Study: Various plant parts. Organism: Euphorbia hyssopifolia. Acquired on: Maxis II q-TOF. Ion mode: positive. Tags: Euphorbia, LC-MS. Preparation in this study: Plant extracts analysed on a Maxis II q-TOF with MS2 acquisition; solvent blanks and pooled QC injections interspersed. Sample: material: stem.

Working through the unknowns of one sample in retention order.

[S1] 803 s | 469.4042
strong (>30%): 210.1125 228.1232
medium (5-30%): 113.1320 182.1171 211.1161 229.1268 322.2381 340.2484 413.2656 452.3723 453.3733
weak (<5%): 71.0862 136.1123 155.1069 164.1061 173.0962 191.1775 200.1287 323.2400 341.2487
Likely formula C27H49NO4 ([M+NH4]+, ion C27H53N2O4+). Estimated probability 0.75.
Peak formulas, by exact mass: 113.1320 C8H17+ | 136.1123 C9H14N+ | 182.1171 C10H16NO2+ | 210.1125 C11H16NO3+ | 228.1232 C11H18NO4+ | 340.2484 C19H34NO4+ | 452.3723 C27H50NO4+ (NH3 lost)

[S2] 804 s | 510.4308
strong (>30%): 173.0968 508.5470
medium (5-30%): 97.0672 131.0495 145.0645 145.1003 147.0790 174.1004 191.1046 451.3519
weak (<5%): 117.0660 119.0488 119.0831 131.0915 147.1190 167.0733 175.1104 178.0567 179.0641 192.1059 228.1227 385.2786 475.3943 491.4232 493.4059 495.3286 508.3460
Tentative composition C29H56N3O4+. Another ion of the same compound would help confirm this. Estimated probability 0.72.
Peak formulas, by exact mass: 131.0495 C9H7O+ | 145.0645 C10H9O+ | 145.1003 C11H13+ | 147.0790 C8H9N3+• | 173.0968 C12H13O+ | 451.3519 C26H47N2O4+ (C3H9N lost)

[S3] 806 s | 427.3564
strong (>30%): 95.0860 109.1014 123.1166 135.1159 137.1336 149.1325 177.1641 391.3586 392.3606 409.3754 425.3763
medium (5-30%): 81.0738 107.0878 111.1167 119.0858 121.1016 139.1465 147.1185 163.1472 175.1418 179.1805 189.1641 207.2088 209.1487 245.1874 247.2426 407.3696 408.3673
Composition C24H47N2O4+; not identified further. Another ion of the same compound would help confirm this.
